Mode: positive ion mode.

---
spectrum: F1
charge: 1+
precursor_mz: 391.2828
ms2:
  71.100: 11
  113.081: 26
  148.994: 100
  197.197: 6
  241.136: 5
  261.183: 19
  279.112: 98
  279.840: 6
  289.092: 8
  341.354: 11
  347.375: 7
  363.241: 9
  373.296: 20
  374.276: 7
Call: Ion formula probably C24H39O4+. A better scan would help confirm this. Much of the strong signal is not assigned to this ion. Eluted at 2406 s.

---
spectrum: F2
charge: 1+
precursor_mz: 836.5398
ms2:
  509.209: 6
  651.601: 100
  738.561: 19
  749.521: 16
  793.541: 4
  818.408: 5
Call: Ion formula probably C46H79NO10P+. A better scan would help confirm this. Eluted at 2407 s.

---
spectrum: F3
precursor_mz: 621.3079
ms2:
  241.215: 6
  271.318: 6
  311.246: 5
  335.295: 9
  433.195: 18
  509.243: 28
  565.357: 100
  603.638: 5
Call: Ion formula C33H51O7P2+; adduct and structure open. A better scan would help confirm this. Eluted at 2410 s.

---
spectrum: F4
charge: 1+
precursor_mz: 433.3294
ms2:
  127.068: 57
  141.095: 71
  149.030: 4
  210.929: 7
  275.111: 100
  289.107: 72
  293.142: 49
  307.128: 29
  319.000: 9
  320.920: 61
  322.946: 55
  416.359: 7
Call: Ion formula probably C27H45O4+. Another ion of the same compound would help confirm this. Much of the strong signal is not assigned to this ion. Eluted at 2414 s.

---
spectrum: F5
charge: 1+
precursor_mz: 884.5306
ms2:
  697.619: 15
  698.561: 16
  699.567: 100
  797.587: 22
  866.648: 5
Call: Ion formula probably C46H78NO15+. A better scan would help confirm this. Eluted at 2416 s.

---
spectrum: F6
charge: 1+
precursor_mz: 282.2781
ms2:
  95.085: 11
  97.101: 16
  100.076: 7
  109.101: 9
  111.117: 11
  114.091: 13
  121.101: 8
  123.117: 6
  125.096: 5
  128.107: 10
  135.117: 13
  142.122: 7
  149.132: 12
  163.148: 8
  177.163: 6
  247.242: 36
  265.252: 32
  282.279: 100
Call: Tentatively the lipid FA 18:1 amide (C18H35NO, [M+H]+). (p = 0.53). Eluted at 2421 s.
Annotated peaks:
- 282.279 C18H36NO+ (precursor)
- 265.252 C18H33O+
- 247.242 C18H31+
- 149.132 C11H17+
- 142.122 C8H16NO+
- 135.117 C10H15+
- 128.107 C7H14NO+
- 125.096 C8H13O+
- 123.117 C9H15+
- 121.101 C9H13+
- 114.091 C6H12NO+
- 111.117 C8H15+
- 109.101 C8H13+
- 100.076 C5H10NO+
- 97.101 C7H13+
- 95.085 C7H11+

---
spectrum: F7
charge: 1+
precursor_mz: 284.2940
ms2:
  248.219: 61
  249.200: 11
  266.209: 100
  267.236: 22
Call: Ion formula probably C18H38NO+. A better scan would help confirm this. Much of the strong signal is not assigned to this ion. Eluted at 2422 s.

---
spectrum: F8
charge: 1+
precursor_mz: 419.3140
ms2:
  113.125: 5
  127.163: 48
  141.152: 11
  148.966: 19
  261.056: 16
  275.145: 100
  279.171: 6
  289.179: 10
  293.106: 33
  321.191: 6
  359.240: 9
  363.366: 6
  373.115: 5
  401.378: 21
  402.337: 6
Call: Ion formula probably C26H43O4+. A better scan would help confirm this. Much of the strong signal is not assigned to this ion. Eluted at 2425 s.

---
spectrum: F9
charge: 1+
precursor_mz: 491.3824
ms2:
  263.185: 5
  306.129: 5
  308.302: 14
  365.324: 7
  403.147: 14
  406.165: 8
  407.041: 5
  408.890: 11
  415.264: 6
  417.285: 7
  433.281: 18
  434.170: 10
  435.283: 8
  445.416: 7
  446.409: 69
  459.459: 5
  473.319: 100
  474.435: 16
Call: Ion formula probably C29H51N2O4+. A better scan would help confirm this. Much of the strong signal is not assigned to this ion. Eluted at 2429 s.

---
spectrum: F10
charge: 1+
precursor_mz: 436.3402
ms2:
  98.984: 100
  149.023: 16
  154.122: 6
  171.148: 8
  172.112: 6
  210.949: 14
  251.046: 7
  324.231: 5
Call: Ion formula probably C26H46NO4+. Much of the strong signal is not assigned to this ion. Eluted at 2431 s.

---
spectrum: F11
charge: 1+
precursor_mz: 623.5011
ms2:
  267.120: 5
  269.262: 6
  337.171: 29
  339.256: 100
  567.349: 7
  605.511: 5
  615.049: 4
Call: Ion formula C41H67O4+; adduct and structure open. A better scan would help confirm this. Eluted at 2434 s.

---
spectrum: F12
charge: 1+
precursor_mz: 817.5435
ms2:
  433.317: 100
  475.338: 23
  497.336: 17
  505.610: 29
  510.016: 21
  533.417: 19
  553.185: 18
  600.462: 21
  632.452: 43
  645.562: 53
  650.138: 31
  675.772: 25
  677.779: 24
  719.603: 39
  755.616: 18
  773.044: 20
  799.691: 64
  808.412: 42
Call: Ion formula probably C48H73N4O7+. Another ion of the same compound would help confirm this. Eluted at 2456 s.

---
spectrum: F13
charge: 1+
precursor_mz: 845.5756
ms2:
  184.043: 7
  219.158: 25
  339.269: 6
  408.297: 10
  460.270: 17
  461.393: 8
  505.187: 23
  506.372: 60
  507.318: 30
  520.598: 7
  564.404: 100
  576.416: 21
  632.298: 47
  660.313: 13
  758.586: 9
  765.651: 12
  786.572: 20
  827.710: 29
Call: Tentatively the lipid PC 40:9 (C48H78NO8P, [M+NH4]+). A better scan would help confirm this. (p = 0.69). Eluted at 2458 s.
Annotated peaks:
- 758.586 C46H81NO5P+
- 576.416 C34H59NO4P+
- 564.404 C36H54NO4+
- 505.187 C25H32NO8P+•
- 461.393 C25H53N2O5+
- 219.158 C11H23O4+

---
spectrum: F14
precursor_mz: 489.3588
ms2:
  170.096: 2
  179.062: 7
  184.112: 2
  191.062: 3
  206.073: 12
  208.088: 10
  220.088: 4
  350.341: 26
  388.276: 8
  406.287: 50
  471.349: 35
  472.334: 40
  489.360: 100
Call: Losses from the precursor: NH3 to 472.334, H2O to 471.349. Formula candidates: C30H50ClN2O+, score 0.27. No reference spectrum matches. Eluted at 2472 s.

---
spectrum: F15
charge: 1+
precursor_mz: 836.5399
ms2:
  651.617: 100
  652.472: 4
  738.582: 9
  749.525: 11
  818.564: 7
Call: Ion formula probably C46H79NO10P+. A better scan would help confirm this. Much of the strong signal is not assigned to this ion. Eluted at 2475 s.

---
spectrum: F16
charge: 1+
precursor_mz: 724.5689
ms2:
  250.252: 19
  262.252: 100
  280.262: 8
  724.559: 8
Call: Tentatively the lipid HexCer 36:3;O2 (C42H77NO8, [M+H]+). (p = 0.62). Eluted at 2475 s.
Annotated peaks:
- 280.262 C18H34NO+
- 262.252 C18H32N+
- 250.252 C17H32N+

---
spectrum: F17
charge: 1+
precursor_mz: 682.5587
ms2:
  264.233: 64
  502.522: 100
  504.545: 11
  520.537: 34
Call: Likely inorganic or metal-containing ion. (p = 0.80). Eluted at 2480 s.

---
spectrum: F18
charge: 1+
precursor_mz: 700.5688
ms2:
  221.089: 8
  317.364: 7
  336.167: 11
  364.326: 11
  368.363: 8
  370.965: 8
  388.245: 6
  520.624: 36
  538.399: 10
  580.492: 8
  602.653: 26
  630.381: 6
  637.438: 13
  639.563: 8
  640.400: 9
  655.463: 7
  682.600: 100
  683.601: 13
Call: Ion formula probably C40H78NO8+. A better scan would help confirm this. Much of the strong signal is not assigned to this ion. Eluted at 2483 s.

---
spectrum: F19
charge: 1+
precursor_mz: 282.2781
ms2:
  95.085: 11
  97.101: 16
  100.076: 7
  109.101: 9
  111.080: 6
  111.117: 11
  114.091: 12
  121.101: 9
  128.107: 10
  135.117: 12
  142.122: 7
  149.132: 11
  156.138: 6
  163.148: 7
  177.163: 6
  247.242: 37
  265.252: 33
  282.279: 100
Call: Tentatively the lipid FA 18:1 amide (C18H35NO, [M+H]+). (p = 0.53). Eluted at 2486 s.
Annotated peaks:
- 282.279 C18H36NO+ (precursor)
- 265.252 C18H33O+
- 247.242 C18H31+
- 156.138 C9H18NO+
- 149.132 C11H17+
- 142.122 C8H16NO+
- 135.117 C10H15+
- 128.107 C7H14NO+
- 121.101 C9H13+
- 114.091 C6H12NO+
- 111.117 C8H15+
- 111.080 C7H11O+
- 109.101 C8H13+
- 100.076 C5H10NO+
- 97.101 C7H13+
- 95.085 C7H11+

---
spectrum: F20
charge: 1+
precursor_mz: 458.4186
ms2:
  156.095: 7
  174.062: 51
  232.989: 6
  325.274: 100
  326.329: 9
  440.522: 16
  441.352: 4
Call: Ion formula C27H56NO4+; adduct and structure open. A better scan would help confirm this. Much of the strong signal is not assigned to this ion. Eluted at 2491 s.

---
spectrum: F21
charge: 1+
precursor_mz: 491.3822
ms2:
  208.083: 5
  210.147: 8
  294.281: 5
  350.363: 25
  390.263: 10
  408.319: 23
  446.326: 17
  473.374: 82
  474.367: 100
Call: Ion formula probably C29H51N2O4+. (p = 0.55). Eluted at 2495 s.
Annotated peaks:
- 473.374 C29H49N2O3+
- 446.326 C27H44NO4+
- 390.263 C23H36NO4+

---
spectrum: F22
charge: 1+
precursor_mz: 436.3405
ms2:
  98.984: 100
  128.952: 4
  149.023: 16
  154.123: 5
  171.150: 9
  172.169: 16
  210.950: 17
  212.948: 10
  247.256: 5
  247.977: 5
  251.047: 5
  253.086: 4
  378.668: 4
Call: Ion formula probably C26H46NO4+. A better scan would help confirm this. Much of the strong signal is not assigned to this ion. Eluted at 2496 s.

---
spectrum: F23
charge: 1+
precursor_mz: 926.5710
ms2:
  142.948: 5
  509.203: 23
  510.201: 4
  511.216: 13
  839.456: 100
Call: Ion formula probably C49H85NO13P+. Another ion of the same compound would help confirm this. Eluted at 2502 s.

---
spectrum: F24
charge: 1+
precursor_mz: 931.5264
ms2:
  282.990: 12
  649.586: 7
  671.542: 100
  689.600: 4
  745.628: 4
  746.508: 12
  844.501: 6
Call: Ion formula C49H81NaO13P+; adduct and structure open. A better scan would help confirm this. Eluted at 2518 s.

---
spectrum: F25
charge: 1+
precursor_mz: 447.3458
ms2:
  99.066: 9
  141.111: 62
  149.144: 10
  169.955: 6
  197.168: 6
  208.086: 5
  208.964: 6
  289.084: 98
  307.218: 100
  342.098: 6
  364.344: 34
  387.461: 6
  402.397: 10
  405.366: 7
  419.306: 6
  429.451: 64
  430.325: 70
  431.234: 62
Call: Ion formula probably C28H47O4+. A better scan would help confirm this. Much of the strong signal is not assigned to this ion. Eluted at 2522 s.

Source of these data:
Sample origin: Mus musculus
Acquired on: LTQ Orbitrap Velos
Material: brain cortex
Time: 2 days
Treatment: mock (PBS)
Extract: MPLEx chloroform/methanol, lipid phase
Strain: C57BL/6J
Method: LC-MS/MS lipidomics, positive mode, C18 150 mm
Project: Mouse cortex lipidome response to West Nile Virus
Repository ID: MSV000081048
